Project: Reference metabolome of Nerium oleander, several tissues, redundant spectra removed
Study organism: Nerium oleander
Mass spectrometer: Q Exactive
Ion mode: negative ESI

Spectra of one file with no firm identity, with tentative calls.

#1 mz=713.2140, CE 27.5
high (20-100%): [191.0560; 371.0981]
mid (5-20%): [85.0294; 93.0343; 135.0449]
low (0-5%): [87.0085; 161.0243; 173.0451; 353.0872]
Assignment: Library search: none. Formula candidates: C28H41O21- 0.59; C39H38O11P- 0.21; C29H37N4O17- 0.18. The first would be C28H42O21 as [M-H]-. Under C28H41O21-: assigned ions: 371.0981 C16H19O10-, 191.0560 C7H11O6-, 173.0451 C7H9O5-, 135.0449 C8H7O2-, 93.0343 C6H5O-, 85.0294 C4H5O2-.

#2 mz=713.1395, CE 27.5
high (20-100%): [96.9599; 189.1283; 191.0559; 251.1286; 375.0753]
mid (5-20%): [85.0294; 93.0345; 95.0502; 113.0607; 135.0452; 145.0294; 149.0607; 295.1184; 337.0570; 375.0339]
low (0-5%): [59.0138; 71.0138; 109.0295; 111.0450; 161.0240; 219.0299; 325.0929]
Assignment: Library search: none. No formula scored well. Low-mass fragments fit 113.0607 C6H9O2-, 95.0502 C6H7O-, 93.0345 C6H5O-, 85.0294 C4H5O2-.

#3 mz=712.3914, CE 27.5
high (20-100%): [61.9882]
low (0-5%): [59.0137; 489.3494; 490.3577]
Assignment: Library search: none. No formula scored well.

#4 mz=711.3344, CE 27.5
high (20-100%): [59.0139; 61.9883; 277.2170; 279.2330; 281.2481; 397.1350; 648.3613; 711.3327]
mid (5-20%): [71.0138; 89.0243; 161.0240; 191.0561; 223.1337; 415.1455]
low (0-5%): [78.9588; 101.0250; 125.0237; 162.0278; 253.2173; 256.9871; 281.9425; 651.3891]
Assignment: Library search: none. No formula scored well. Low-mass fragments fit 89.0243 C3H5O3-, 71.0138 C3H3O2-, 59.0139 C2H3O2-.

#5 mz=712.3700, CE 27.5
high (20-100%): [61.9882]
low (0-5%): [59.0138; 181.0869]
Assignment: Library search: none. No formula scored well.

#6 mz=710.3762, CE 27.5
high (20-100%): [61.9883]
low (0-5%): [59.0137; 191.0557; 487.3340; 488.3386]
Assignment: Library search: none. No formula scored well.

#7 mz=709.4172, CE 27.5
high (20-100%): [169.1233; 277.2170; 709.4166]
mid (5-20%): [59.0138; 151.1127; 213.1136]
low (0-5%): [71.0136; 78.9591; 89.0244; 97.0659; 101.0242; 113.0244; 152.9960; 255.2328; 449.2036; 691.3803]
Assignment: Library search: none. No formula scored well. Low-mass fragments fit 169.1233 C10H17O2-, 151.1127 C10H15O-, 59.0138 C2H3O2-.

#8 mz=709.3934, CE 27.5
high (20-100%): [78.9589 [O3P-]; 152.9958 [C3H6O5P-]; 201.1133 [C10H17O4-]; 209.1184 [C12H17O3-]; 473.1795 [C18H34O12P-]; 709.3932 [C34H62O13P- (precursor)]]
mid (5-20%): [83.0502 [C5H7O-]; 127.1128 [C8H15O-]; 171.0064 [C3H8O6P-]; 227.0320 [C6H12O7P-]; 227.1292 [C12H19O4-]; 253.2177 [C16H29O2-]; 455.1700 [C18H32O11P-]; 471.3458 [C23H52O7P-]; 472.3495; 473.3543; 691.3836 [C34H60O12P- loss of H2O]]
low (0-5%): [96.9696 [H2O4P-]; 125.0972 [C8H13O-]; 155.1075; 163.1132 [C11H15O-]; 165.1283]
Assignment: Ion formula probably C34H62O13P-.

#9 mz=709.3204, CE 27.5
high (20-100%): [59.0139 [C2H3O2-]; 61.9883; 183.1387 [C11H19O2-]; 191.0562 [C7H11O6-]; 207.1024 [C12H15O3-]; 211.1340 [C12H19O3-]]
mid (5-20%): [71.0137 [C3H3O2-]; 85.0294 [C4H5O2-]; 88.9879 [C2HO4-]; 101.0249 [C4H5O3-]; 109.0659 [C7H9O-]; 116.9284; 163.1127 [C11H15O-]; 209.1181 [C12H17O3-]; 225.1128 [C12H17O4-]; 253.0920 [C9H17O8-]; 254.8528; 401.2338; 436.0043; 461.2032 [C21H33O11-]; 637.3292; 655.3323 [C33H51O13- loss of H3ClO]]
Assignment: Ion formula probably C33H54ClO14-.

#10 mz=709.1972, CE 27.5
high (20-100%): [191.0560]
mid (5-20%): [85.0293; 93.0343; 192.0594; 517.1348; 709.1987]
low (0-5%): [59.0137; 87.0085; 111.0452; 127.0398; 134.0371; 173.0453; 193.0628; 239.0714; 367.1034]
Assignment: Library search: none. No formula scored well. Low-mass fragments fit 93.0343 C6H5O-, 85.0293 C4H5O2-.

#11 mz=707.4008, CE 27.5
high (20-100%): [59.0137 [C2H3O2-]; 441.3374 [C29H45O3-]; 455.3172 [C29H43O4-]; 473.3270 [C29H45O5-]]
mid (5-20%): [58.0060; 60.9930 [CHO3-]; 71.0136 [C3H3O2-]; 71.0501 [C4H7O-]; 85.0293 [C4H5O2-]; 88.9878 [C2HO4-]; 89.0241 [C3H5O3-]; 101.0245 [C4H5O3-]; 191.0560 [C7H11O6-]; 321.2244; 355.2646 [C24H35O2-]; 389.2683 [C24H37O4-]; 437.3094; 439.3224 [C29H43O3-]; 483.3117 [C30H43O5-]; 485.3263 [C30H45O5-]; 491.3380 [C29H47O6-]; 517.3174 [C30H45O7-]]
Assignment: Ion formula probably C38H59O12-.

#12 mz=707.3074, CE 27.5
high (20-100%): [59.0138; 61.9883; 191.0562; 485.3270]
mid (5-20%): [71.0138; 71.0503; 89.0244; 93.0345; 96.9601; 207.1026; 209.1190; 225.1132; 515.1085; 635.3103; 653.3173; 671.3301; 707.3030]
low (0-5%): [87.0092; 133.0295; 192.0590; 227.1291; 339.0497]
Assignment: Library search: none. No formula scored well. Low-mass fragments fit 93.0345 C6H5O-, 89.0244 C3H5O3-, 71.0503 C4H7O-, 71.0138 C3H3O2-, 59.0138 C2H3O2-.

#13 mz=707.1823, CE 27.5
high (20-100%): [96.9599; 191.0560 [C7H11O6-]; 353.0665 [C19H13O7-]]
mid (5-20%): [266.0580 [C16H10O4-•]; 293.0454 [C17H9O5-]; 294.0532 [C17H10O5-•]; 338.0432 [C18H10O7-•]; 515.1188 [C25H23O12-]]
low (0-5%): [85.0294 [C4H5O2-]; 93.0343; 222.0689; 237.0553; 249.0552; 250.0626; 265.0509 [C16H9O4-]; 300.0275; 707.1825 [C32H35O18- (precursor)]]
Assignment: Ion formula probably C32H35O18-.

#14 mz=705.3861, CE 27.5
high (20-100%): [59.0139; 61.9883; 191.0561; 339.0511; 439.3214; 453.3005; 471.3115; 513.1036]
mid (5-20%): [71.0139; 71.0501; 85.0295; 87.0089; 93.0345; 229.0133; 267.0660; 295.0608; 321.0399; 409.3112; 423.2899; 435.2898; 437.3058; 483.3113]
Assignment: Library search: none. No formula scored well. Low-mass fragments fit 93.0345 C6H5O-, 87.0089 C3H3O3-, 85.0295 C4H5O2-, 71.0501 C4H7O-, 71.0139 C3H3O2-, 59.0139 C2H3O2-.

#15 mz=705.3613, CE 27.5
high (20-100%): [78.9589 [O3P-]; 152.9957 [C3H6O5P-]; 197.1184 [C11H17O3-]; 241.1083 [C12H17O5-]; 469.1469 [C18H30O12P-]; 705.3622 [C34H58O13P- (precursor)]]
mid (5-20%): [59.0139 [C2H3O2-]; 171.0065 [C3H8O6P-]; 179.1075 [C11H15O2-]; 451.1378 [C18H28O11P-]]
low (0-5%): [59.9414; 71.0502; 83.0494; 96.9695 [H2O4P-]; 377.1038 [C22H17O6-]; 463.2877; 513.1041; 620.8729; 702.2220]
Assignment: Ion formula probably C34H58O13P-.

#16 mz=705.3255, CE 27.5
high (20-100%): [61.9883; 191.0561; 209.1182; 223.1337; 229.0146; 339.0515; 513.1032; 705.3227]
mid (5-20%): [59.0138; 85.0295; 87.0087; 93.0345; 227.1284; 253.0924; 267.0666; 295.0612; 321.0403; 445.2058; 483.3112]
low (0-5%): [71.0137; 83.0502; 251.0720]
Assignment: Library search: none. No formula scored well. Low-mass fragments fit 93.0345 C6H5O-, 87.0087 C3H3O3-, 85.0295 C4H5O2-, 59.0138 C2H3O2-.

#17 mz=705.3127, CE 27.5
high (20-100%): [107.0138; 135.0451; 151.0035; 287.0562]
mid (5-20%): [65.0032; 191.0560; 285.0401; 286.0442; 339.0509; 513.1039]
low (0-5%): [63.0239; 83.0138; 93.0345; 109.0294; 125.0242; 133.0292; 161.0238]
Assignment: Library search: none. Formula candidates: C36H49O14- 0.33.

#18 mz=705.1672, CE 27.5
high (20-100%): [93.0344 [C6H5O-]; 161.0242 [C9H5O3-]; 191.0560 [C7H11O6-]; 339.0508 [C18H11O7-]; 513.1035 [C25H21O12-]]
mid (5-20%): [85.0294 [C4H5O2-]; 87.0085 [C3H3O3-]; 111.0452 [C6H7O2-]; 121.0294 [C7H5O2-]; 133.0293 [C8H5O2-]; 135.0452 [C8H7O2-]; 173.0452 [C7H9O5-]; 177.0192 [C9H5O4-]; 295.0611 [C17H11O5-]; 321.0405; 705.1671 [C32H33O18- (precursor)]]
low (0-5%): [67.0188 [C4H3O-]; 179.0347 [C9H7O4-]; 229.0141; 239.0713 [C15H11O3-]; 267.0659 [C16H11O4-]; 351.0718 [C16H15O9-]]
Assignment: Ion formula probably C32H33O18-.

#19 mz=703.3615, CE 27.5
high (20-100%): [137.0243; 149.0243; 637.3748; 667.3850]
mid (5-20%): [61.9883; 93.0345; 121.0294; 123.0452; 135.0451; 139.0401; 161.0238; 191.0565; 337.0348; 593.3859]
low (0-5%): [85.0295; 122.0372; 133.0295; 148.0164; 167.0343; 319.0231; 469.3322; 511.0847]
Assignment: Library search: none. No formula scored well. Precursor loses HCl to 667.3850. Low-mass fragments fit 139.0401 C7H7O3-, 123.0452 C7H7O2-, 93.0345 C6H5O-.

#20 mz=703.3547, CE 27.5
high (20-100%): [109.0658 [C7H9O-]; 163.1128 [C11H15O-]; 207.1025 [C12H15O3-]; 209.1181 [C12H17O3-]; 225.1130 [C12H17O4-]; 671.3282 [C33H51O14- loss of CH4O]]
mid (5-20%): [59.0137 [C2H3O2-]; 71.0137 [C3H3O2-]; 83.0500 [C5H7O-]; 97.0292 [C5H5O2-]; 101.0242 [C4H5O3-]; 191.0561 [C7H11O6-]; 227.1282 [C12H19O4-]; 253.0928 [C9H17O8-]; 337.0344; 461.2021 [C21H33O11-]; 635.3079 [C33H47O12- loss of CH8O3]; 653.3194 [C33H49O13- loss of CH6O2]]
low (0-5%): [81.0343 [C5H5O-]; 89.0245 [C3H5O3-]; 135.0812 [C9H11O-]; 399.2180]
Assignment: Ion formula probably C34H55O15-.

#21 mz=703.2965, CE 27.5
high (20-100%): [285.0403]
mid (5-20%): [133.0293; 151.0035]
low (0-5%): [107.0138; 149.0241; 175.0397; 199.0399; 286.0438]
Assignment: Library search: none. Formula candidates: C36H47O14- 0.77; C37H43N4O10- 0.09. The first would be C36H48O14 as [M-H]-. Under C36H47O14-: main product ions: 285.0403 C15H9O6-, 133.0293 C8H5O2-.

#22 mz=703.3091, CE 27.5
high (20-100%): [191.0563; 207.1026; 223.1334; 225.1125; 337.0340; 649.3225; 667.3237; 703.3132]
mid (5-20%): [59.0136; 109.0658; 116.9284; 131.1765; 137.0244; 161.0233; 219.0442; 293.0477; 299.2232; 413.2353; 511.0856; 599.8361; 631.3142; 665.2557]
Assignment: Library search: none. No formula scored well. Low-mass fragments fit 109.0658 C7H9O-, 59.0136 C2H3O2-.
